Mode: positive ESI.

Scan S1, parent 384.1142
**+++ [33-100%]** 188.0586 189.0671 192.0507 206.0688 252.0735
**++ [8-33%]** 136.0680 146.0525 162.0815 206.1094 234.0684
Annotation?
[M+H]+ of C14H17N5O8; best candidate, uncertain: S-N6-succinyladenosine, O=C(O)CC(Nc1ncnc2c1ncn2C1OC(CO)C(O)C1O)C(=O)O. Estimated probability 0.60. RT = 171 s.
Chance of each structure for C14H17N5O8 [M+H]+: S-N6-succinyladenosine, O=C(O)CC(Nc1ncnc2c1ncn2C1OC(CO)C(O)C1O)C(=O)O 60%; O=C(O)CN(CC(=O)O)c1ncnc2c1ncn2C1OC(CO)C(O)C1O 3%; not listed 37%
Peaks: 188.0586 C10H8N2O2+•; 206.0688 C10H10N2O3+•; 252.0735 C9H10N5O4+

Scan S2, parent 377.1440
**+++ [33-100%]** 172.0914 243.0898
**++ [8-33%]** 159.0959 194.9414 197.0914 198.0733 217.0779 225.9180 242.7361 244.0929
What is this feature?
[M+H]+ of C17H20N4O6; best candidate, uncertain: Riboflavin, Cc1cc2nc3c(=O)[nH]c(=O)nc-3n(CC(O)C(O)C(O)CO)c2cc1C. RT = 200 s

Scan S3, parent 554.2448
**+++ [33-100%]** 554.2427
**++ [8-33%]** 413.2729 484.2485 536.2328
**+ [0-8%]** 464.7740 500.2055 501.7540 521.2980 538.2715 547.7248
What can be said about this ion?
Precursor loses H2O to 536.2328. RT = 288 s

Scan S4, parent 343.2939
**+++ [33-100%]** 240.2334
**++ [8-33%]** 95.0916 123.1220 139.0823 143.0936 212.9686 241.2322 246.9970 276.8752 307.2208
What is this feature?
Tentative composition C19H39N2O3+. Likely class: Carboxylic acids and derivatives. Estimated probability 0.60. RT = 329 s.
Peaks: 240.2334 C15H30NO+

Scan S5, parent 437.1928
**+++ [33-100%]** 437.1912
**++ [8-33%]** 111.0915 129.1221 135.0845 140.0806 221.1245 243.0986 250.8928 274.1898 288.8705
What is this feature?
Tentative composition C24H30NaO6+. RT = 367 s

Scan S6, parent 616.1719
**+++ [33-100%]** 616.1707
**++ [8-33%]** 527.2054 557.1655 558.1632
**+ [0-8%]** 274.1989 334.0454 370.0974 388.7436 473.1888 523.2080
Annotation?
Tentative formulas, best first: C30H29F3N3O6S+ (score 0.30, explains 68%). RT = 386 s

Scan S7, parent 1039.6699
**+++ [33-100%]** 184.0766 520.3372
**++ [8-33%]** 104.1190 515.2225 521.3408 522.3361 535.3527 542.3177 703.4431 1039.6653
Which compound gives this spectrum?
Tentative composition C52H101N2O14P2+. This ion alone may not settle the call. Some main peaks are unassigned, so the spectrum may be mixed. RT = 392 s

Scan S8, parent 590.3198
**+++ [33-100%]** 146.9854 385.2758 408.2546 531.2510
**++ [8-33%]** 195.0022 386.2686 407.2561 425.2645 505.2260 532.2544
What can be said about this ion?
A weak lead: LPC 22:6, C30H50NO7P, [M+Na]+. Estimated probability 0.52. RT = 393 s.
Peaks: 195.0022 C3H9NaO6P+; 531.2510 C27H41NaO7P+

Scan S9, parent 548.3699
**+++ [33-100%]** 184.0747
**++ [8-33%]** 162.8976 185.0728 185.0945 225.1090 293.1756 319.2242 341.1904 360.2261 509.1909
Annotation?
A weak lead: LPC 20:2, C28H54NO7P, [M+H]+. Estimated probability 0.58. RT = 425 s.
Peaks: 184.0747 C12H10NO+; 185.0945 C6H18O4P+; 293.1756 C17H25O4+

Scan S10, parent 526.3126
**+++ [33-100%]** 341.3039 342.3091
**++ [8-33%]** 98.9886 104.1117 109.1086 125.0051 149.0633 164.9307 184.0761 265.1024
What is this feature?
A weak lead: LPS 18:0, C24H48NO9P, [M+H]+. RT = 433 s

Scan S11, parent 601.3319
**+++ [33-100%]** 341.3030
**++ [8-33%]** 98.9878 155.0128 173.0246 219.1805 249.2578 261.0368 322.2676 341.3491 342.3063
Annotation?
The ion is C27H54O12P+. A better scan would help confirm this. RT = 439 s

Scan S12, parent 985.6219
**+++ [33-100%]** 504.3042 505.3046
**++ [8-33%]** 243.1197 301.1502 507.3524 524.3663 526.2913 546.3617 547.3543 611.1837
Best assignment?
Tentative composition C46H96N2NaO14P2+. A better scan would help confirm this. Estimated probability 0.77. RT = 447 s.
Peaks: 301.1502 C11H25O9+

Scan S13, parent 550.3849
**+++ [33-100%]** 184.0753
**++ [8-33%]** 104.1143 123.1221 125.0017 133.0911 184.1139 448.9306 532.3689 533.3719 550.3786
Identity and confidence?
A weak lead: LPC 20:1, C28H56NO7P, [M+H]+. Estimated probability 0.58. RT = 457 s.
Peaks: 184.0753 C12H10NO+

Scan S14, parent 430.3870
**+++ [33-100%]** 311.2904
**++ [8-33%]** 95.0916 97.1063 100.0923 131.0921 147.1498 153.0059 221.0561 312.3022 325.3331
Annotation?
Tentative composition C25H52NO4+. A better scan would help confirm this. Some main peaks are unassigned, so the spectrum may be mixed. RT = 479 s

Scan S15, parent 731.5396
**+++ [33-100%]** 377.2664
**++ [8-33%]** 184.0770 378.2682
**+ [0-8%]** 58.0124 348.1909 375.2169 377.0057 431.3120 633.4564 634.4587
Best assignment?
Tentative composition C42H76NaO8+. A better scan would help confirm this. Estimated probability 0.76. RT = 489 s.
Peaks: 431.3120 C25H44NaO4+

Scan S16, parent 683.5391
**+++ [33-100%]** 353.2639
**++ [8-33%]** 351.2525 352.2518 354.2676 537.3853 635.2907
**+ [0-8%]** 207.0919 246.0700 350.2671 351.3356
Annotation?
The ion is C38H76NaO8+. A better scan would help confirm this. RT = 504 s

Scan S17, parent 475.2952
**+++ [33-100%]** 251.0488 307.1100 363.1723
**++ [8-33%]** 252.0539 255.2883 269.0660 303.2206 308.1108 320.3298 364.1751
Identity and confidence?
Tentative composition C28H44O4P+. RT = 520 s

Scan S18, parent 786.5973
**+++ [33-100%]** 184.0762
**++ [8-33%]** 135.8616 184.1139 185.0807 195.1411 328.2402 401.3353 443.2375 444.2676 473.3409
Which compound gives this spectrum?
Tentative composition C44H85NO8P+. RT = 538 s

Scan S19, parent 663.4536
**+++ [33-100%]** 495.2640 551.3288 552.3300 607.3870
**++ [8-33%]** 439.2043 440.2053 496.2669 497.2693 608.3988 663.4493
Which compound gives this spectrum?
[M+H]+ of C42H63O4P, probably Tris(2,4-di-tert-butylphenyl)phosphate, CC(C)(C)c1ccc(OP(=O)(Oc2ccc(C(C)(C)C)cc2C(C)(C)C)Oc2ccc(C(C)(C)C)cc2C(C)(C)C)c(C(C)(C)C)c1. Estimated probability 0.80. RT = 601 s.
Chance of each structure for C42H63O4P [M+H]+: Tris(2,4-di-tert-butylphenyl)phosphate, CC(C)(C)c1ccc(OP(=O)(Oc2ccc(C(C)(C)C)cc2C(C)(C)C)Oc2ccc(C(C)(C)C)cc2C(C)(C)C)c(C(C)(C)C)c1 80%; not listed 20%
Peaks: 439.2043 C26H32O4P+; 495.2640 C30H40O4P+; 551.3288 C34H48O4P+; 608.3988 C38H57O4P+•; 663.4493 C42H64O4P+ (precursor)

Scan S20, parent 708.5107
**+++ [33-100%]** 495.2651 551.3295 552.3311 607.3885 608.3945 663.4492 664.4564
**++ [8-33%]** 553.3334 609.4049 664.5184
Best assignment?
Tentative composition C49H67NNaO+. A better scan would help confirm this. RT = 603 s

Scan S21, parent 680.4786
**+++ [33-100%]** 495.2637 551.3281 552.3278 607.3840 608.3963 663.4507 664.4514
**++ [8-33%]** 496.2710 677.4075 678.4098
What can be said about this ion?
Tentative composition C42H67NO4P+. RT = 603 s

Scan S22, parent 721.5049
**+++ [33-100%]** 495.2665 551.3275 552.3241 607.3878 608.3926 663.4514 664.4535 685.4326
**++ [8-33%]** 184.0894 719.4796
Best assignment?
Tentative composition C44H70N2O4P+. This ion alone may not settle the call. RT = 605 s

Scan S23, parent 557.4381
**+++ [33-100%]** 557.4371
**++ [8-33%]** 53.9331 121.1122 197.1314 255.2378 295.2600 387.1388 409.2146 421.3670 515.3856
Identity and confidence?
Tentative composition C30H62NaO7+. This ion alone may not settle the call. RT = 610 s

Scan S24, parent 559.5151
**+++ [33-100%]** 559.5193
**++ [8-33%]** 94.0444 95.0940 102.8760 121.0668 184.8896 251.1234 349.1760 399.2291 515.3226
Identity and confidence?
Tentative composition C34H68N2NaO2+. This ion alone may not settle the call. Some main peaks are unassigned, so the spectrum may be mixed. RT = 644 s

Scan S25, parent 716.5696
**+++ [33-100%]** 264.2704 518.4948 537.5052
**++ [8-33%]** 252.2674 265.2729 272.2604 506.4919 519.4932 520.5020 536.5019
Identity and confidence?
Tentative composition C40H78NO9+. RT = 645 s

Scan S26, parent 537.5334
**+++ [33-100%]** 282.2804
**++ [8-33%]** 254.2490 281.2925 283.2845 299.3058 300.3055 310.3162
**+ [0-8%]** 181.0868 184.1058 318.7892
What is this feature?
Tentative composition C34H69N2O2+. Estimated probability 0.59. RT = 646 s.
Chance of each structure for C34H68N2O2 [M+H]+: N-[2-(hexadecanoylamino)ethyl]hexadecanamide, CCCCCCCCCCCCCCCC(=O)NCCNC(=O)CCCCCCCCCCCCCCC 31%; not listed 69%
Peaks: 254.2490 C16H32NO+; 282.2804 C18H36NO+; 299.3058 C18H39N2O+

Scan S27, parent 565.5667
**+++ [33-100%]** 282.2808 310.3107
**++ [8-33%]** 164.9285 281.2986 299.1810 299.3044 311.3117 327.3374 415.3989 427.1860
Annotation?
Tentative composition C36H73N2O2+. Estimated probability 0.58. RT = 652 s.
Chance of each structure for C36H72N2O2 [M+H]+: N-[2-(hexadecanoylamino)ethyl]octadecanamide, CCCCCCCCCCCCCCCCCC(=O)NCCNC(=O)CCCCCCCCCCCCCCC 21%; N-[4-(hexadecanoylamino)butyl]hexadecanamide, CCCCCCCCCCCCCCCC(=O)NCCCCNC(=O)CCCCCCCCCCCCCCC 6%; not listed 73%
Peaks: 282.2808 C18H36NO+; 299.3044 C18H39N2O+; 310.3107 C20H40NO+; 327.3374 C20H43N2O+

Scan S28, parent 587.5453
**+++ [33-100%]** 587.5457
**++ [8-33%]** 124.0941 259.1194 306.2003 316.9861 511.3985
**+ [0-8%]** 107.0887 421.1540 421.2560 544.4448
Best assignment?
Tentative composition C36H72N2NaO2+. This ion alone may not settle the call. RT = 653 s

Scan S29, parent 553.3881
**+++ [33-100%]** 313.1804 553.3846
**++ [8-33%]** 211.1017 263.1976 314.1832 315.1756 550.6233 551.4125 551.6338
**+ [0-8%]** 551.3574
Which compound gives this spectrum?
[M+Na]+ of C33H54O5; a weak lead is vitamin e succinate, Cc1c(C)c2c(c(C)c1OC(=O)CCC(=O)O)CCC(C)(CCCC(C)CCCC(C)CCCC(C)C)O2 or something close to it. A better scan would help confirm this. Estimated probability 0.57. RT = 664 s.
Chance of each structure for C33H54O5 [M+Na]+: vitamin e succinate, Cc1c(C)c2c(c(C)c1OC(=O)CCC(=O)O)CCC(C)(CCCC(C)CCCC(C)CCCC(C)C)O2 57%; CC(=O)Oc1c(C)c(C)c2c(c1C)CC(OC(C)=O)C(C)(CCCC(C)CCCC(C)CCCC(C)C)O2 3%; not listed 40%
Peaks: 263.1976 C15H28NaO2+; 313.1804 C20H25O3+; 553.3846 C33H54NaO5+ (precursor)

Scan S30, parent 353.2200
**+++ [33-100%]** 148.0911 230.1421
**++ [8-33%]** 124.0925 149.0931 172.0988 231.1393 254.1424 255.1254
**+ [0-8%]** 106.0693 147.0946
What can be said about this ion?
No confident match or formula. RT = 799 s

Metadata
Organism or sample type: Mus musculus
MS platform: maXis
Extract: ethanol-water (9:1)
Method: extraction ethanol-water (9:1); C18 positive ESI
Sex: female
Health: healthy
Genotype: germ free
Study: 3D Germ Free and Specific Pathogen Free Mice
